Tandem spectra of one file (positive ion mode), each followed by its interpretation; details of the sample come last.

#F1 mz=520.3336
87.0458 12
89.0606 72 C4H9O2+
133.0863 79 C6H13O3+
177.1133 62 C8H17O4+
221.1367 14
459.2880 10
460.2730 9
503.3065 100
504.3198 16
520.3304 22 precursor
The ion is C22H50NO12+. Class: Organooxygen compounds. RT = 0.8 min

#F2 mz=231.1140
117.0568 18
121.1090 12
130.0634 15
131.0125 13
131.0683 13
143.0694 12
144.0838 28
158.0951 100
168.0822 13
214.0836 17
Best ion formula, uncertain: C13H15N2O2+. This spectrum alone may not be enough to confirm it. RT = 0.9 min

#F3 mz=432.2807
89.0603 99 C4H9O2+ (*CCOCCO)
131.0693 12
133.0861 98 C6H13O3+ (*CCOCCOCCO)
177.1131 67 C8H17O4+ (*CCOCCOCCOCCO)
221.1418 15 C13H19NO2+•
327.1938 11
371.2247 10
415.2557 100 C18H39O10+
416.2587 30
430.1631 9
Likely Nonaethylene glycol, OCCOCCOCCOCCOCCOCCOCCOCCOCCO (C18H38O10, [M+NH4]+). RT = 0.6 min.
Candidates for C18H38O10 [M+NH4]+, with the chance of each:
0.72 Nonaethylene glycol, OCCOCCOCCOCCOCCOCCOCCOCCOCCO
0.28 something else

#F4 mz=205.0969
95.0600 10 C5H7N2+
118.0658 29 C8H8N+ (*c1c[nH]c2ccccc12)
130.0670 20
144.0819 44 C10H10N+
146.0586 73
161.0608 9 C10H9O2+
177.0967 9
186.9583 13
188.0715 100 C11H10NO2+
193.0567 10
Likely Tryptophan, NC(Cc1c[nH]c2ccccc12)C(=O)O (C11H12N2O2, [M+H]+). RT = 0.6 min.
Candidates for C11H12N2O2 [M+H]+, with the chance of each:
0.86 Tryptophan, NC(Cc1c[nH]c2ccccc12)C(=O)O
0.14 something else

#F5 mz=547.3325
87.0438 12 C4H7O2+
89.0600 88 C4H9O2+ (*CCOCCO)
90.0633 6
131.0690 7
133.0870 100 C6H13O3+ (*CCOCCOCCO)
135.1044 5
177.1125 44 C8H17O4+ (*CCOCCOCCOCCO)
221.1368 6
327.1931 5
371.2375 5
Likely dodecaethylene glycol, OCCOCCOCCOCCOCCOCCOCCOCCOCCOCCOCCOCCO (C24H50O13, [M+H]+). A better scan would help confirm this. RT = 1.1 min.
Candidates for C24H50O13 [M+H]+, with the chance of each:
0.77 dodecaethylene glycol, OCCOCCOCCOCCOCCOCCOCCOCCOCCOCCOCCOCCO
0.07 OCCOCCOCCOCCOCCOCCCCOCCOCCOCCOCCOCCOO
0.16 something else

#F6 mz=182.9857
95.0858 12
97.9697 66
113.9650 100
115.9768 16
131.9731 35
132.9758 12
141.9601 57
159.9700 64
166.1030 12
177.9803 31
Likely inorganic or metal-containing ion. RT = 0.6 min

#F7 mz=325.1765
124.0761 8 C7H10NO+
126.0919 30 C7H12NO+
127.0940 8
136.0768 30 C8H10NO+
164.0708 74 C9H10NO2+
165.0785 17 C9H11NO2+•
182.0812 100 C9H12NO3+
183.0842 12
323.0995 8
323.1961 10
Best ion formula, uncertain: C16H25N2O5+. A better scan would help confirm this. RT = 1.1 min

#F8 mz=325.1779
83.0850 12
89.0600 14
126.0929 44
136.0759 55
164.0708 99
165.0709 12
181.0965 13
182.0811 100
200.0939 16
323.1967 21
By mass alone: 136.0759 C8H10NO+, 89.0600 C4H9O2+. Commonly read as 136.0759 (tyrosine immonium), though other structures fit. RT = 1.0 min

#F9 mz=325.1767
124.0759 16 C7H10NO+
126.0928 57 C7H12NO+
134.0970 11 C9H12N+
136.0761 45 C8H10NO+
137.0804 8
164.0712 100 C9H10NO2+
165.0748 21
182.0829 82
183.0891 8
299.0741 8
Best ion formula, uncertain: C16H25N2O5+. A better scan would help confirm this. RT = 1.0 min

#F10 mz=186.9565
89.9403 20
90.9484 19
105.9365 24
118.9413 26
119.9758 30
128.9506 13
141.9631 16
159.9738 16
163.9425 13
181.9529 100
Likely inorganic or metal-containing ion. RT = 0.7 min

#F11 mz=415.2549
89.0607 100 C4H9O2+ (*CCOCCO)
107.0703 17 C4H11O3+ (*OCCOCCO)
133.0872 82 C6H13O3+ (*CCOCCOCCO)
134.0899 13
177.1107 25
221.1379 13
234.0731 8
413.1786 7
413.2202 9
415.2536 14 precursor
Likely Nonaethylene glycol, OCCOCCOCCOCCOCCOCCOCCOCCOCCO (C18H38O10, [M+H]+). A better scan would help confirm this. RT = 0.5 min.
Candidates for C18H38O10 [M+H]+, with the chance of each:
0.71 Nonaethylene glycol, OCCOCCOCCOCCOCCOCCOCCOCCOCCO
0.03 COCOCOCCCOCOCCCOCOCCCOCCOCCO
0.03 OCCOCCOCCOCCOCCOCC(O)CCC(CO)(CO)CO
0.23 something else

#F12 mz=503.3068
87.0451 4 C4H7O2+
89.0606 100 C4H9O2+ (*CCOCCO)
107.0739 12
133.0861 88 C6H13O3+ (*CCOCCOCCO)
134.0911 9
175.0990 5
177.1125 32 C8H17O4+ (*CCOCCOCCOCCO)
455.1861 6
503.3004 7
Likely undecaethylene glycol, OCCOCCOCCOCCOCCOCCOCCOCCOCCOCCOCCO (C22H46O12, [M+H]+). A better scan would help confirm this. RT = 0.8 min.
Candidates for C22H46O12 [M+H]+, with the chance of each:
0.78 undecaethylene glycol, OCCOCCOCCOCCOCCOCCOCCOCCOCCOCCOCCO
0.22 something else

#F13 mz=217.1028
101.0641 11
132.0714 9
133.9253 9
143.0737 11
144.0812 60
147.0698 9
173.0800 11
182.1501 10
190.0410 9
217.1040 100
No confident match or formula. RT = 0.8 min

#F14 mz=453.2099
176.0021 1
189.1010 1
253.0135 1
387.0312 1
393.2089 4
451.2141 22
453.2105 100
The ion is C18H38KO10+. Another ion of the same compound would help confirm this. RT = 0.6 min

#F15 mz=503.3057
87.0439 5 C4H7O2+
89.0600 78 C4H9O2+ (*CCOCCO)
107.0715 6 C4H11O3+ (*OCCOCCO)
131.0714 5 C6H11O3+
133.0868 100 C6H13O3+ (*CCOCCOCCO)
134.0967 5
177.1139 49 C8H17O4+ (*CCOCCOCCOCCO)
221.1375 6
253.1400 4
503.3111 8 precursor
Likely undecaethylene glycol, OCCOCCOCCOCCOCCOCCOCCOCCOCCOCCOCCO (C22H46O12, [M+H]+). Class: Organooxygen compounds. A better scan would help confirm this. RT = 0.9 min.
Candidates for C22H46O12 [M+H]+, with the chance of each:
0.72 undecaethylene glycol, OCCOCCOCCOCCOCCOCCOCCOCCOCCOCCOCCO
0.28 something else

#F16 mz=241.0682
82.0372 11
83.0086 6
105.1024 6
119.0852 10
160.0146 6
170.0183 6
181.0498 50 C9H9O4+
197.0569 7
210.9853 6
241.0688 100 precursor
[M+Na]+ of C9H14O6; best candidate, uncertain: triacetin, CC(=O)OCC(COC(C)=O)OC(C)=O. RT = 0.8 min.
Candidates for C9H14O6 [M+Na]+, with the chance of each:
0.58 triacetin, CC(=O)OCC(COC(C)=O)OC(C)=O
0.42 something else

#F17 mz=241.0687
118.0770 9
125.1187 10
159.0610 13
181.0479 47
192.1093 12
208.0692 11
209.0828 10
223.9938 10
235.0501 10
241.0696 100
[M+Na]+ of C9H14O6; best candidate, uncertain: triacetin, CC(=O)OCC(COC(C)=O)OC(C)=O. RT = 0.7 min

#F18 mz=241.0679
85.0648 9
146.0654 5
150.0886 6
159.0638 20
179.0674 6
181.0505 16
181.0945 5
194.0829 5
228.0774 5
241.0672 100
By mass alone: 85.0648 C5H9O+. RT = 0.8 min

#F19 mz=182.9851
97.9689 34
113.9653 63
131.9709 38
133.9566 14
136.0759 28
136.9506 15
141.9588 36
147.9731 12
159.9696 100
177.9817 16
Likely inorganic or metal-containing ion. RT = 0.6 min

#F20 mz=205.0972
115.0555 9 C9H7+
118.0672 18
119.0702 6
130.0667 10
137.1047 6
143.0753 7
144.0765 10
146.0604 37 C9H8NO+
188.0714 100 C11H10NO2+
205.0961 10 precursor
Likely Tryptophan, NC(Cc1c[nH]c2ccccc12)C(=O)O (C11H12N2O2, [M+H]+). Class: Indoles and derivatives. A better scan would help confirm this. RT = 0.5 min.
Candidates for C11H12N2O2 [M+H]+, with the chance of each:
0.87 Tryptophan, NC(Cc1c[nH]c2ccccc12)C(=O)O
0.13 something else

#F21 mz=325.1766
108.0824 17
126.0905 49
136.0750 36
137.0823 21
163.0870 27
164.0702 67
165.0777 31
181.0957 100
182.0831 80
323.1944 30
Best ion formula, uncertain: C16H25N2O5+. RT = 0.9 min

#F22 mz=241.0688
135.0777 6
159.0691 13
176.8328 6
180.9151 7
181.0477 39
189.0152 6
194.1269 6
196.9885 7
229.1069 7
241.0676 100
Neutral losses: C2H4O2 to 181.0477. RT = 0.9 min

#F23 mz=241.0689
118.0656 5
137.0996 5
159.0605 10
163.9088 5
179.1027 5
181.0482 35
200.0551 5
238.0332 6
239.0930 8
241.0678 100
Neutral losses: C2H4O2 to 181.0482. By mass alone: 118.0656 C8H8N+. RT = 0.8 min

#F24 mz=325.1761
83.0846 11
124.0745 9
126.0921 59 C7H12NO+
136.0772 51 C8H10NO+
164.0695 90
182.0817 100 C9H12NO3+
183.0806 17 C13H11O+
204.0887 7
323.1591 8
323.2057 6
Best ion formula, uncertain: C16H25N2O5+. A better scan would help confirm this. RT = 1.1 min

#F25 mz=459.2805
81.0714 6
89.0605 79 C4H9O2+
133.0863 100 C6H13O3+
168.0795 6
177.1131 37 C8H17O4+
221.1391 10 C10H21O5+
244.0212 6
456.2571 6
457.1957 8
459.2757 16
[M+H]+ of C20H42O11; best candidate, uncertain: decaethylene glycol, OCCOCCOCCOCCOCCOCCOCCOCCOCCOCCO. Class: Organooxygen compounds. RT = 0.7 min.
Candidates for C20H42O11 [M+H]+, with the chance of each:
0.53 decaethylene glycol, OCCOCCOCCOCCOCCOCCOCCOCCOCCOCCO
0.47 something else

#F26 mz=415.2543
87.0447 14 C4H7O2+
89.0601 100 C4H9O2+
107.0723 8
133.0856 62 C6H13O3+
134.0887 13
177.1131 50 C8H17O4+
221.1369 8
371.2312 9
413.2127 15
415.2511 27 precursor
[M+H]+ of C18H38O10; best candidate, uncertain: Nonaethylene glycol, OCCOCCOCCOCCOCCOCCOCCOCCOCCO. A better scan would help confirm this. RT = 0.5 min.
Candidates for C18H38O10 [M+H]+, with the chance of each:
0.59 Nonaethylene glycol, OCCOCCOCCOCCOCCOCCOCCOCCOCCO
0.03 OCCOCCOCCOCC(COCCO)COCCOCCOCCO
0.38 something else

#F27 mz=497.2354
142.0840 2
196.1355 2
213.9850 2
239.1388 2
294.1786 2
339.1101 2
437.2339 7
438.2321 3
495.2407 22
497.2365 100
No annotation. RT = 0.7 min

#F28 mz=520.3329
89.0599 84 C4H9O2+ (*CCOCCO)
133.0870 76 C6H13O3+ (*CCOCCOCCO)
134.0907 9
177.1119 54 C8H17O4+ (*CCOCCOCCOCCO)
221.1361 13
239.1453 8
309.1835 7
503.3078 100 C22H47O12+
504.3119 19
520.3303 24 precursor
Likely undecaethylene glycol, OCCOCCOCCOCCOCCOCCOCCOCCOCCOCCOCCO (C22H46O12, [M+NH4]+). A better scan would help confirm this. RT = 0.9 min.
Candidates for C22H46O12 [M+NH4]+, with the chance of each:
0.78 undecaethylene glycol, OCCOCCOCCOCCOCCOCCOCCOCCOCCOCCOCCO
0.03 CCOC(O)COCCOCCOCCOCCOCCOCCOCCOCCOCCO
0.19 something else

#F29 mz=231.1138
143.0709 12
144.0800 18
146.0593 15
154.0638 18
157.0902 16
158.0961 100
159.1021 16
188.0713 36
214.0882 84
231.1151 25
Best ion formula, uncertain: C13H15N2O2+. A better scan would help confirm this. RT = 0.9 min

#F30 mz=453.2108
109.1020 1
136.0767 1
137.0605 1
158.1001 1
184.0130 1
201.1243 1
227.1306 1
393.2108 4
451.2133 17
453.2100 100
By mass alone: 137.0605 C8H9O2+, 136.0767 C8H10NO+, 109.1020 C8H13+. RT = 0.6 min

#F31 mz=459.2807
89.0598 56 C4H9O2+ (*CCOCCO)
107.0712 8 C4H11O3+ (*OCCOCCO)
131.0682 9
133.0861 100 C6H13O3+ (*CCOCCOCCO)
177.1114 21
206.0836 7
221.1338 6 C17H17+
223.0317 6
311.9726 6
459.2831 15 precursor
Likely decaethylene glycol, OCCOCCOCCOCCOCCOCCOCCOCCOCCOCCO (C20H42O11, [M+H]+). Class: Organooxygen compounds. RT = 0.6 min.
Candidates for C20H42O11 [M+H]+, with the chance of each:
0.82 decaethylene glycol, OCCOCCOCCOCCOCCOCCOCCOCCOCCOCCO
0.18 something else

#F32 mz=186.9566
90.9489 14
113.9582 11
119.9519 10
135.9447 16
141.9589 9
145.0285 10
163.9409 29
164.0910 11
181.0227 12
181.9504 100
Likely inorganic or metal-containing ion. RT = 0.8 min

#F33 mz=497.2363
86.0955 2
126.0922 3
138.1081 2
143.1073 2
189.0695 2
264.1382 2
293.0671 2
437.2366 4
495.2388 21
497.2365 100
Best ion formula, uncertain: C20H42KO11+. Another ion of the same compound would help confirm this. RT = 0.7 min

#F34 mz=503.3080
87.0445 9 C4H7O2+
89.0602 68 C4H9O2+
107.0709 8 C4H11O3+
133.0865 100 C6H13O3+
175.0994 5
177.1124 30 C8H17O4+
221.1420 18
309.1889 5
503.3044 13 precursor
[M+H]+ of C22H46O12; best candidate, uncertain: undecaethylene glycol, OCCOCCOCCOCCOCCOCCOCCOCCOCCOCCOCCO. Class: Organooxygen compounds. RT = 0.9 min.
Candidates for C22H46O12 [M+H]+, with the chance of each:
0.65 undecaethylene glycol, OCCOCCOCCOCCOCCOCCOCCOCCOCCOCCOCCO
0.35 something else

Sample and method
Species: Homo sapiens
MS platform: maXis
Study design: Fecal samples from American Gut Project participants, a subset chosen for high or low plant consumption.
Preparation in this study: Fecal samples extracted with ethanol; C18 reversed-phase UPLC on a Bruker maXis Impact, positive-mode LC-MS/MS.
Sample: material: feces; extract: ethanol; method: C18 RP-UPLC, Bruker maXis Impact, positive mode
Project: AGP high/low plant consumption subset
